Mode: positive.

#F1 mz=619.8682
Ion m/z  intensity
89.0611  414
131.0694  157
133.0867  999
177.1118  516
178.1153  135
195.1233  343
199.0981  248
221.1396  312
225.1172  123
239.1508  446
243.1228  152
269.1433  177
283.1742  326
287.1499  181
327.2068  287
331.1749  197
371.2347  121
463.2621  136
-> Unknown. Retention time: 235 s.

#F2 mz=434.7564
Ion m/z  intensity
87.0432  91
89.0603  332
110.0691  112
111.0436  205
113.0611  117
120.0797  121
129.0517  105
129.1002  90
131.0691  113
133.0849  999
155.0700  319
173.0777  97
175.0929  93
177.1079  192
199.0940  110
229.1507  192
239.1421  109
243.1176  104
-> Fragments with one fitting formula: 89.0603 C4H9O2+, 87.0432 C4H7O2+. Often a marker: 89.0603 (polyethylene glycol unit); isomers are possible. Retention time: 229 s.

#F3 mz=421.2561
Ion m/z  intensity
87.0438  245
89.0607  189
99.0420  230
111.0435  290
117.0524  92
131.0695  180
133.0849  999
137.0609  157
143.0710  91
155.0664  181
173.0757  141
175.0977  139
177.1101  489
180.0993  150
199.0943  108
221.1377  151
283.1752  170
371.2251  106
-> Fragments with one fitting formula: 143.0710 C7H11O3+, 87.0438 C4H7O2+. Retention time: 228 s.

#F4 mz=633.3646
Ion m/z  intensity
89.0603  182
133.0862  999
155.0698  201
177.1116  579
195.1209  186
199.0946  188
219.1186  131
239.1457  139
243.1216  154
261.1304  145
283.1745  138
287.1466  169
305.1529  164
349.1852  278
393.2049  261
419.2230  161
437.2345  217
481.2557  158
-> Fragments with one fitting formula: 133.0862 C6H13O3+, 89.0603 C4H9O2+. Often a marker: 133.0862 (polyethylene glycol unit), 89.0603 (polyethylene glycol unit); isomers are possible. Retention time: 236 s.

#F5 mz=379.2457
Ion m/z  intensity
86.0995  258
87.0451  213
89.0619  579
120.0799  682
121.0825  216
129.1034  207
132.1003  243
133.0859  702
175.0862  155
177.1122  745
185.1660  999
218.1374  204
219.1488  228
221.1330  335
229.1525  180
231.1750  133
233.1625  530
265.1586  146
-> Fragments with one fitting formula: 133.0859 C6H13O3+, 120.0799 C8H10N+. Often a marker: 133.0859 (polyethylene glycol unit), 120.0799 (phenylalanine immonium); isomers are possible. Retention time: 223 s.

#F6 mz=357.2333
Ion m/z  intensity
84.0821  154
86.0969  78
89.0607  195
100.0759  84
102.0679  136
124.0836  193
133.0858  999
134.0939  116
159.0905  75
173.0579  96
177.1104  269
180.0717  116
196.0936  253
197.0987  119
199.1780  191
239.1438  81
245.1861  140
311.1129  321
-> Fragments with one fitting formula: 100.0759 C5H10NO+, 86.0969 C5H12N+. Retention time: 221 s.

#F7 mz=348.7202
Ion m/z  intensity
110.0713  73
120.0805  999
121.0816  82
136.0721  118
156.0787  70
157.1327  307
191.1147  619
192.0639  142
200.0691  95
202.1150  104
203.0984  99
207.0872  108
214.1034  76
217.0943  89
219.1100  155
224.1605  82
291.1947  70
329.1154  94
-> Fragments with one fitting formula: 120.0805 C8H10N+. Often a marker: 120.0805 (phenylalanine immonium); isomers are possible. Retention time: 219 s.

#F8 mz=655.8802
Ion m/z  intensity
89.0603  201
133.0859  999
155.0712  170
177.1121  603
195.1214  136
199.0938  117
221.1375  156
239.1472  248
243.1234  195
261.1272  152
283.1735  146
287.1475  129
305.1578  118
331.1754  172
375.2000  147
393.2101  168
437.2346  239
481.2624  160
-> Fragments with one fitting formula: 89.0603 C4H9O2+. Often a marker: 89.0603 (polyethylene glycol unit); isomers are possible. Retention time: 239 s.

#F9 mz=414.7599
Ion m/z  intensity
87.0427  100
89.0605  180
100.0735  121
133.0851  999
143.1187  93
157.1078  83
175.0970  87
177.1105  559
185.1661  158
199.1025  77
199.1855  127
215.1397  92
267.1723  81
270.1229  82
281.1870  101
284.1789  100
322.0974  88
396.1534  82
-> Fragments with one fitting formula: 89.0605 C4H9O2+. Often a marker: 89.0605 (polyethylene glycol unit); isomers are possible. Retention time: 230 s.

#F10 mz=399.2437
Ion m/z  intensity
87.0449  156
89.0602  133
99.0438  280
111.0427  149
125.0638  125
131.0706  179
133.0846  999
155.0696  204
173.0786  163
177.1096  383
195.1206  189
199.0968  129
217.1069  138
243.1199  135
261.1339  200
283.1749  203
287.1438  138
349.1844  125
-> Fragments with one fitting formula: 131.0706 C6H11O3+, 89.0602 C4H9O2+, 87.0449 C4H7O2+. Retention time: 224 s.

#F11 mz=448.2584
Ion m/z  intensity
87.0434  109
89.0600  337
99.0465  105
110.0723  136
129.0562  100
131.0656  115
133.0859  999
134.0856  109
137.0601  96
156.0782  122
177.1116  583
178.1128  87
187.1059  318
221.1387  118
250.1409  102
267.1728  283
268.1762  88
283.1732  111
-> Fragments with one fitting formula: 89.0600 C4H9O2+, 87.0434 C4H7O2+. Often a marker: 89.0600 (polyethylene glycol unit); isomers are possible. Retention time: 232 s.

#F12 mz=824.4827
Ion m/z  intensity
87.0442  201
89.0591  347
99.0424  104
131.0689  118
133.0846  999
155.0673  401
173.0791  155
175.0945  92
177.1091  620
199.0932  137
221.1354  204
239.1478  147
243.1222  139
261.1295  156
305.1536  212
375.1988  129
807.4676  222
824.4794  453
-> Fragments with one fitting formula: 89.0591 C4H9O2+, 87.0442 C4H7O2+. Often a marker: 89.0591 (polyethylene glycol unit); isomers are possible. Retention time: 226 s.

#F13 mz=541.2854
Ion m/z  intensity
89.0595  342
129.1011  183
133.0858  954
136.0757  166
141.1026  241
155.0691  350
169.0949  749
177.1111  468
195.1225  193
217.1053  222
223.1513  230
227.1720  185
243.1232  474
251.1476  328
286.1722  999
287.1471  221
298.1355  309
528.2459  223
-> Fragments with one fitting formula: 141.1026 C7H13N2O+, 136.0757 C8H10NO+, 89.0595 C4H9O2+. Often a marker: 136.0757 (tyrosine immonium), 89.0595 (polyethylene glycol unit); isomers are possible. Retention time: 225 s.

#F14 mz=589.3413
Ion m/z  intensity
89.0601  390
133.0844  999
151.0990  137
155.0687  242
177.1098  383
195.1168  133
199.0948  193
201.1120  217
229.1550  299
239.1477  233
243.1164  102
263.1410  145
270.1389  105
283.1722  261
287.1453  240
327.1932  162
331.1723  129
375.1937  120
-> Fragments with one fitting formula: 89.0601 C4H9O2+. Often a marker: 89.0601 (polyethylene glycol unit); isomers are possible. Retention time: 236 s.

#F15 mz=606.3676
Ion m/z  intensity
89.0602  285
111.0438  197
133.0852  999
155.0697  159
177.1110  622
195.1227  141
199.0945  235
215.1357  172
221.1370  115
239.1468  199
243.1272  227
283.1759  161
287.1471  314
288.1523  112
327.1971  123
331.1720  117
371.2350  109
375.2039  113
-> Fragments with one fitting formula: 89.0602 C4H9O2+. Often a marker: 89.0602 (polyethylene glycol unit); isomers are possible. Retention time: 229 s.

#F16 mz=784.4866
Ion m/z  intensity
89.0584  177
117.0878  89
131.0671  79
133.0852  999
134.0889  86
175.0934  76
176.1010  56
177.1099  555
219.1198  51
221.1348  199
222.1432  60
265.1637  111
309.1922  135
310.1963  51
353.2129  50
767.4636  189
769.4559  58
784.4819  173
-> [M+NH4]+ of C34H70O18: HO-PEG17-OH, OCCOCCOCCOCCOCCOCCOCCOCCOCCOCCOCCOCCOCCOCCOCCOCCOCCO. A better scan would help confirm this. Confidence 0.93. Retention time: 228 s.
Possible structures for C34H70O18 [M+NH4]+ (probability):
HO-PEG17-OH, OCCOCCOCCOCCOCCOCCOCCOCCOCCOCCOCCOCCOCCOCCOCCOCCOCCO: 0.93
none of these: 0.07

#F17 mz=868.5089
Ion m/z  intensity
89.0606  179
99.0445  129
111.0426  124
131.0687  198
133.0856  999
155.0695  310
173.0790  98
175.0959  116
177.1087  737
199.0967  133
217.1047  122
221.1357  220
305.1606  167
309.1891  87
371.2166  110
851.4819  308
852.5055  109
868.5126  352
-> Precursor loses NH3 to 851.4819. Fragments with one fitting formula: 99.0445 C5H7O2+. Retention time: 230 s.

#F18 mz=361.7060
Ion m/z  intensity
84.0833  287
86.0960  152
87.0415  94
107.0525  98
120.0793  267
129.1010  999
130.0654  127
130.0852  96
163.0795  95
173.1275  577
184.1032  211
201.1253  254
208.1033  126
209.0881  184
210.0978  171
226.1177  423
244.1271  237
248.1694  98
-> Fragments with one fitting formula: 130.0654 C9H8N+, 86.0960 C5H12N+. Often a marker: 86.0960 (leucine or isoleucine immonium); isomers are possible. Retention time: 226 s.

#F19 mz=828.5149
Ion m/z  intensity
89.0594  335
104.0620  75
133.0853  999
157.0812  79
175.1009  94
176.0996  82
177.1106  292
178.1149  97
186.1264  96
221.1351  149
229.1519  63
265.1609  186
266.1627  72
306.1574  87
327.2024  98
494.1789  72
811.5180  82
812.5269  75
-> Tentatively OCCOCCOCCOCCOCCOCCOCCOCCOCCOCCOCCOCCOCCOCCOCCOCCOCCOCCO (C36H74O19, [M+NH4]+). Likely class: Organooxygen compounds. A better scan would help confirm this. Confidence 0.60. Retention time: 231 s.
Possible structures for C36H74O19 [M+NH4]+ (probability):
OCCOCCOCCOCCOCCOCCOCCOCCOCCOCCOCCOCCOCCOCCOCCOCCOCCOCCO: 0.60
none of these: 0.40

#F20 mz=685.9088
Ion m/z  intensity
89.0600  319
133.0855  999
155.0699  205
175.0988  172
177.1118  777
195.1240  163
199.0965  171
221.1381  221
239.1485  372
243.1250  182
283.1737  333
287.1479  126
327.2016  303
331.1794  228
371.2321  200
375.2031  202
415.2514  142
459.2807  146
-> Fragments with one fitting formula: 89.0600 C4H9O2+. Often a marker: 89.0600 (polyethylene glycol unit); isomers are possible. Retention time: 240 s.

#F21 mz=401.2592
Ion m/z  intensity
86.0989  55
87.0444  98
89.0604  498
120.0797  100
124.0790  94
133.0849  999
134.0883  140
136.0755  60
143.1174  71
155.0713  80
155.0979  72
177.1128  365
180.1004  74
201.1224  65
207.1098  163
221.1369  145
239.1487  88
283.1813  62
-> Fragments with one fitting formula: 89.0604 C4H9O2+, 87.0444 C4H7O2+. Often a marker: 89.0604 (polyethylene glycol unit); isomers are possible. Retention time: 227 s.

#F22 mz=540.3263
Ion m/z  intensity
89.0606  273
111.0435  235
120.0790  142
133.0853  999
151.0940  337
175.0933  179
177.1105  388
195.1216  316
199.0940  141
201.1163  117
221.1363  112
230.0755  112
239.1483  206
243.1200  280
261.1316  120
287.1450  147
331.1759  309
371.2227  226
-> Fragments with one fitting formula: 89.0606 C4H9O2+. Often a marker: 89.0606 (polyethylene glycol unit); isomers are possible. Retention time: 228 s.

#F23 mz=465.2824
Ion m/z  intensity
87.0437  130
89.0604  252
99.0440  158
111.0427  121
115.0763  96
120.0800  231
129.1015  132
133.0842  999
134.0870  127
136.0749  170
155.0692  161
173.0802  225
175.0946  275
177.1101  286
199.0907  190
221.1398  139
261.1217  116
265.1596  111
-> Fragments with one fitting formula: 120.0800 C8H10N+, 89.0604 C4H9O2+, 87.0437 C4H7O2+. Often a marker: 120.0800 (phenylalanine immonium), 89.0604 (polyethylene glycol unit); isomers are possible. Retention time: 228 s.

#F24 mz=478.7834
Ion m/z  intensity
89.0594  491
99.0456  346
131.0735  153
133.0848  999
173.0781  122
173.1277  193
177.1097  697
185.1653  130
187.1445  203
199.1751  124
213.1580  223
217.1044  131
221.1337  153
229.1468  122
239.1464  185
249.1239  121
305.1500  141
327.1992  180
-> Fragments with one fitting formula: 89.0594 C4H9O2+. Often a marker: 89.0594 (polyethylene glycol unit); isomers are possible. Retention time: 235 s.

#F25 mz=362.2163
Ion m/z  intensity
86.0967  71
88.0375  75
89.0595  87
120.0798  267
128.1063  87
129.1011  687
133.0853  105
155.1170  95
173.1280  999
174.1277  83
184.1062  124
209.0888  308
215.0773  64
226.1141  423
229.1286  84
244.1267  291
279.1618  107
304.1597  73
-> Fragments with one fitting formula: 174.1277 C12H16N+, 120.0798 C8H10N+, 89.0595 C4H9O2+, 86.0967 C5H12N+. Often a marker: 120.0798 (phenylalanine immonium); isomers are possible. Retention time: 224 s.

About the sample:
The study covers: Homo sapiens, Bacteria
MS platform: Orbitrap Fusion
Preparation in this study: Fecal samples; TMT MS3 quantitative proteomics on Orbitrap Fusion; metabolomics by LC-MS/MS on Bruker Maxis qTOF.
Title: UC Severity Multiomics MSV000082094
Accession: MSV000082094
